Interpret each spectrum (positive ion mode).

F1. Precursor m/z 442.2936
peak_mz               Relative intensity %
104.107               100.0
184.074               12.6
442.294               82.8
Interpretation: Tentative formulas, best first: C20H45NO7P+ 0.43. Small ions: 104.107 C5H14NO+. Commonly read as 104.107 (choline), though other structures fit. RT = 4.4 min

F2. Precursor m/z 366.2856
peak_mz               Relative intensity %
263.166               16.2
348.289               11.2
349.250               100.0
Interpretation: Best ion formula, uncertain: C18H40NO6+. This scan alone may not settle the call. Much of the strong signal is not assigned to this ion. RT = 5.5 min

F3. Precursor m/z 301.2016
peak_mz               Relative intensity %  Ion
149.133               8.1                   C11H17+
167.143               2.9
239.165               5.6                   C14H23O3+ (loss of C2H6O2)
240.233               51.0
257.175               83.1                  C14H25O4+ (loss of C2H4O)
301.200               100.0                 precursor
Interpretation: [M+H]+ of C16H28O5; best candidate, uncertain: 1,4,7-trioxacyclononadecane-8,19-dione, O=C1CCCCCCCCCCC(=O)OCCOCCO1. Confidence 0.68. RT = 5.1 min.
Ranked candidates for C16H28O5 [M+H]+: 1,4,7-trioxacyclononadecane-8,19-dione, O=C1CCCCCCCCCCC(=O)OCCOCCO1: 0.68; something else: 0.32

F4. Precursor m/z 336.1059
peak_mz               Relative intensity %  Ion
127.054               6.5                   C10H7+
143.050               4.0                   C10H7O+
145.066               4.0                   C10H9O+
155.061               26.0
191.017               70.5                  C10H7O2S+
319.080               100.0                 C20H15O2S+ (loss of NH3)
Interpretation: Ion C20H18NO2S+, likely [M+NH4]+ of C20H14O2S; structure open. Likely class: Naphthalenes. Confidence 0.82. RT = 4.7 min.
Ranked candidates for C20H14O2S [M+NH4]+: 2-naphthalen-2-ylsulfonylnaphthalene, O=S(=O)(c1ccc2ccccc2c1)c1ccc2ccccc2c1: 0.32; 1-naphthalen-1-ylsulfonylnaphthalene, O=S(=O)(c1cccc2ccccc12)c1cccc2ccccc12: 0.05; 2-naphthalen-1-ylsulfonylnaphthalene, O=S(=O)(c1ccc2ccccc2c1)c1cccc2ccccc12: 0.05; something else: 0.58

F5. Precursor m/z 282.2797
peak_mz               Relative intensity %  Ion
95.086                2.7                   C7H11+
97.101                5.2                   C7H13+
100.076               2.8                   C5H10NO+
109.101               2.5                   C8H13+
111.117               3.1                   C8H15+
114.092               3.4                   C6H12NO+
128.107               3.5                   C7H14NO+
135.117               3.1                   C10H15+
142.123               2.6                   C8H16NO+
149.133               3.1                   C11H17+
156.139               2.5                   C9H18NO+
247.243               16.5                  C18H31+ (loss of H2O + NH3)
265.253               19.7                  C18H33O+ (loss of NH3)
282.280               100.0                 precursor
Interpretation: A weak lead: FA 18:1 amide, C18H35NO, [M+H]+. Confidence 0.60. RT = 4.4 min

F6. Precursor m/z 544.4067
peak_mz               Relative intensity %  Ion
113.133               8.4                   C8H17+
117.091               9.7                   C6H13O2+
131.071               3.5
133.086               100.0                 C6H13O3+
157.159               8.2                   C10H21O+
177.113               29.2                  C8H17O4+
201.185               9.9                   C12H25O2+
227.201               5.8                   C14H27O2+
245.212               4.9                   C14H29O3+
527.379               3.7
Interpretation: [M+NH4]+ of C26H54O10; best candidate, uncertain: CCCCCCCCOCCOCCOCCOCCOCCOCCOCCOCCOCCO. Likely class: Organooxygen compounds. Confidence 0.54. RT = 4.5 min.
Ranked candidates for C26H54O10 [M+NH4]+: CCCCCCCCOCCOCCOCCOCCOCCOCCOCCOCCOCCO: 0.54; CCCCC(CC)COCCOCCOCCOCCOCCOCCOCCOCCOCCO: 0.06; something else: 0.40

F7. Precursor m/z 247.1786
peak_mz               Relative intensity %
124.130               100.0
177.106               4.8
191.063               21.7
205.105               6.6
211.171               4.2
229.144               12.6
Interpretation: Best ion formula, uncertain: C13H24N2NaO+. Another ion of the same compound would help confirm this. Much of the strong signal is not assigned to this ion. RT = 4.3 min

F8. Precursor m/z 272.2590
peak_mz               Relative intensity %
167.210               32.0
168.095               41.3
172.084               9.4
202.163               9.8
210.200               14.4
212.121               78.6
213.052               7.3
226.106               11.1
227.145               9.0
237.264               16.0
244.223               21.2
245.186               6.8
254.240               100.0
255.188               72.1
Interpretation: Best ion formula, uncertain: C16H34NO2+. Much of the strong signal is not assigned to this ion. RT = 4.8 min

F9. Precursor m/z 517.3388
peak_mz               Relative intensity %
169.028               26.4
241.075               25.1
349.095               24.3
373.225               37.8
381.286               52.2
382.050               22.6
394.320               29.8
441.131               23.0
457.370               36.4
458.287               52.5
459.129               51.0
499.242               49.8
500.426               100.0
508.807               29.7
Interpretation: Best ion formula, uncertain: C28H45N4O5+. This scan alone may not settle the call. Much of the strong signal is not assigned to this ion. RT = 4.8 min

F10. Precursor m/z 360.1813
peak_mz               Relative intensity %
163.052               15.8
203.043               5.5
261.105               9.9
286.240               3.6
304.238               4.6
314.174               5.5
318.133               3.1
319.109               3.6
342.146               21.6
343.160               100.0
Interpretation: Best ion formula, uncertain: C20H26NO5+. RT = 5.3 min

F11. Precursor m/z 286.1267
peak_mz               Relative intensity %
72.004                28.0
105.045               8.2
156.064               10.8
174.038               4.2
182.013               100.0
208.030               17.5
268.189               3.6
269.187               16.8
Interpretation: Composition C17H20NOS+; not identified further. This scan alone may not settle the call. Much of the strong signal is not assigned to this ion. RT = 5.5 min

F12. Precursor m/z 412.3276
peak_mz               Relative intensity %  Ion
113.133               8.4                   C8H17+
117.091               7.4                   C6H13O2+
133.086               100.0                 C6H13O3+
157.158               7.0                   C10H21O+
177.113               30.8                  C8H17O4+
195.123               5.3                   C8H19O5+
201.186               18.4                  C12H25O2+
221.139               3.5
239.149               9.1                   C10H23O6+
245.210               4.4
283.176               23.3                  C12H27O7+
395.301               19.5                  C20H43O7+ (loss of NH3)
Interpretation: [M+NH4]+ of C20H42O7; best candidate, uncertain: CCCCCCCCOCCOCCOCCOCCOCCOCCO. Likely class: Organooxygen compounds. Confidence 0.54. RT = 4.7 min.
Ranked candidates for C20H42O7 [M+NH4]+: CCCCCCCCOCCOCCOCCOCCOCCOCCO: 0.54; something else: 0.46

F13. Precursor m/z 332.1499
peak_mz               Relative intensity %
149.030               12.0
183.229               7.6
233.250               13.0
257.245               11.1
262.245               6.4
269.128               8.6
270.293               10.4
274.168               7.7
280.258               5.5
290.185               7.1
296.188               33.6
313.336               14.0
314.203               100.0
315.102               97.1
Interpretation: Best ion formula, uncertain: C18H22NO5+. Much of the strong signal is not assigned to this ion. RT = 4.4 min

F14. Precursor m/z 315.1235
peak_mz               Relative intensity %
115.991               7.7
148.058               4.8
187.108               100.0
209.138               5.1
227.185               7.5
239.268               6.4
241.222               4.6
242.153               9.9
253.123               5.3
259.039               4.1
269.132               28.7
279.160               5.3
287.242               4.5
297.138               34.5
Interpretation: Best ion formula, uncertain: C18H19O5+. This scan alone may not settle the call. Much of the strong signal is not assigned to this ion. RT = 4.5 min

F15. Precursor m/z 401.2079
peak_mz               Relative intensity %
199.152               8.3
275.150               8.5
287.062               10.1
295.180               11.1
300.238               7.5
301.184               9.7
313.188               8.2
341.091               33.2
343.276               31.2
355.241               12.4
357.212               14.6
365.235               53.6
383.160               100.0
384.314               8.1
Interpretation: Best ion formula, uncertain: C22H29N2O5+. Another ion of the same compound would help confirm this. Much of the strong signal is not assigned to this ion. RT = 5.3 min

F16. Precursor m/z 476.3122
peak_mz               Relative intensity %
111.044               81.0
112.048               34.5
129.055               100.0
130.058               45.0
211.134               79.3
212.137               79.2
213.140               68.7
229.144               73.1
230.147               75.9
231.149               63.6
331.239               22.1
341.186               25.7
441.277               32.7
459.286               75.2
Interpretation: Best ion formula, uncertain: C24H44NO8+. The selected precursor is its M+2 isotope peak. RT = 4.9 min

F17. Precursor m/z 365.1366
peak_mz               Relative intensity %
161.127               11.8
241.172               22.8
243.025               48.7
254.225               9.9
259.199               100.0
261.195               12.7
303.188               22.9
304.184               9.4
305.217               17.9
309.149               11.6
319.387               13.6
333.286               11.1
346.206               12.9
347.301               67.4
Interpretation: Best ion formula, uncertain: C20H22NaO5+. Another ion of the same compound would help confirm this. Much of the strong signal is not assigned to this ion. RT = 5.4 min

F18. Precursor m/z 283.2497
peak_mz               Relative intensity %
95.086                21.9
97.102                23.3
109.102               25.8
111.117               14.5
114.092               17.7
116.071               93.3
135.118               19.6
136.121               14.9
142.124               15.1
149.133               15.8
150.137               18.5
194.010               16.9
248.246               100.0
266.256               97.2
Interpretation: Small ions: 114.092 C6H12NO+. RT = 4.4 min

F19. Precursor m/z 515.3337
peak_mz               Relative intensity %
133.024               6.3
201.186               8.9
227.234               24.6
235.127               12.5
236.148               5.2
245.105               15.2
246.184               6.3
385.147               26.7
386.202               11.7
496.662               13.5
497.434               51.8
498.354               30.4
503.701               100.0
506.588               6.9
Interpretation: Composition C26H47N2O8+; not identified further. Another ion of the same compound would help confirm this. Much of the strong signal is not assigned to this ion. RT = 5.1 min

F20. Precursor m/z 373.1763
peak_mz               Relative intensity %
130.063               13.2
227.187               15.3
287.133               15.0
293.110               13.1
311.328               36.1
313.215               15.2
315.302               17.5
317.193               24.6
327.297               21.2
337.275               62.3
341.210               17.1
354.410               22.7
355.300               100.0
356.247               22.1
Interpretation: Best ion formula, uncertain: C20H25N2O5+. This scan alone may not settle the call. Much of the strong signal is not assigned to this ion. RT = 4.1 min

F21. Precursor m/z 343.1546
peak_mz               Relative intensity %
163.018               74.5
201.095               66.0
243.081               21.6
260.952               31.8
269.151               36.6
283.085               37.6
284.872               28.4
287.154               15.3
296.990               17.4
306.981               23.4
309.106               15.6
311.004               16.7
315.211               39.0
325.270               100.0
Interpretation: Best ion formula, uncertain: C20H23O5+. Much of the strong signal is not assigned to this ion. RT = 5.2 min

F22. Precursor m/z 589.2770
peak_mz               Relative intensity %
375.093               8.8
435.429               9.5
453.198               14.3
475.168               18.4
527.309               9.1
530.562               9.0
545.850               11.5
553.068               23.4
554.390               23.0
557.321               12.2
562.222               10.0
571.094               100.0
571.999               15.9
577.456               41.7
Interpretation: Composition C30H41N2O10+; not identified further. Another ion of the same compound would help confirm this. Much of the strong signal is not assigned to this ion. RT = 4.1 min

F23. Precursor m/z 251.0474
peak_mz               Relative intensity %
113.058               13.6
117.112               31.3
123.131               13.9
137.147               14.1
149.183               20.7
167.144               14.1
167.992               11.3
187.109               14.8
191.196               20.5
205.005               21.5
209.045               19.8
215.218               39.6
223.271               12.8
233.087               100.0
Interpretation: Losses from the precursor: C2H6O to 205.005. RT = 4.6 min

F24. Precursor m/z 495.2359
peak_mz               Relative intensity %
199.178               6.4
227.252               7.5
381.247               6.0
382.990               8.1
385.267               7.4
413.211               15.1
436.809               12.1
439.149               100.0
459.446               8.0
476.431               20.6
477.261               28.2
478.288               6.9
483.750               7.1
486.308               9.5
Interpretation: Best ion formula, uncertain: C24H40KO8+. Another ion of the same compound would help confirm this. RT = 4.9 min

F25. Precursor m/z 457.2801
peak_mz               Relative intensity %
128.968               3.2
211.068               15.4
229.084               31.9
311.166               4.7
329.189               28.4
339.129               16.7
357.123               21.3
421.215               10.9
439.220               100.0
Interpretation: Best ion formula, uncertain: C24H41O8+. This scan alone may not settle the call. Much of the strong signal is not assigned to this ion. RT = 4.9 min

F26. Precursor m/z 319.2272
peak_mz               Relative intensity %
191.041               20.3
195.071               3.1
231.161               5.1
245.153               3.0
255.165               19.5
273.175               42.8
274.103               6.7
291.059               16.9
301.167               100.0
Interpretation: Best ion formula, uncertain: C20H31O3+. This scan alone may not settle the call. Much of the strong signal is not assigned to this ion. RT = 4.3 min

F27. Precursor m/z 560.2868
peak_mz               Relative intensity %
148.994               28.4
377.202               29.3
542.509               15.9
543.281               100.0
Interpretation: Best ion formula, uncertain: C30H42NO9+. This scan alone may not settle the call. RT = 5.6 min

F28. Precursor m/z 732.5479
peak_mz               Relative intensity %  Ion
115.076               10.6                  C6H11O2+
117.091               100.0                 C6H13O2+
135.848               5.8
175.133               31.5                  C9H19O3+
191.973               6.0
199.171               15.3
211.003               6.0
227.202               15.1
233.177               9.4
398.865               8.1
422.387               6.6
493.945               6.1
574.223               9.6
626.135               6.0
Interpretation: [M+NH4]+ of C36H74O13; a weak lead is PPG (12), CC(O)COC(C)COC(C)COC(C)COC(C)COC(C)COC(C)COC(C)COC(C)COC(C)COC(C)COC(C)CO or something close to it. This scan alone may not settle the call. Confidence 0.60. RT = 4.4 min.
Ranked candidates for C36H74O13 [M+NH4]+: PPG (12), CC(O)COC(C)COC(C)COC(C)COC(C)COC(C)COC(C)COC(C)COC(C)COC(C)COC(C)COC(C)CO: 0.32; something else: 0.68

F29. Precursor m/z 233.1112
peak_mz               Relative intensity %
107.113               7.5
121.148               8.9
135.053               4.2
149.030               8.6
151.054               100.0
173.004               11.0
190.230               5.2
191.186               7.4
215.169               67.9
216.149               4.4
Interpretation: Composition C13H17N2S+; not identified further. This scan alone may not settle the call. Much of the strong signal is not assigned to this ion. RT = 5.3 min

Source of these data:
Organism or sample type: Homo sapiens
Instrument: LTQ Orbitrap Velos
Preparation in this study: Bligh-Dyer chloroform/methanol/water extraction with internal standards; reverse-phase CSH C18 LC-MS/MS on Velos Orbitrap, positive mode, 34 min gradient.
Material: cells
Strain: HEK293T-ACE2
Treatment: mock infection
Project: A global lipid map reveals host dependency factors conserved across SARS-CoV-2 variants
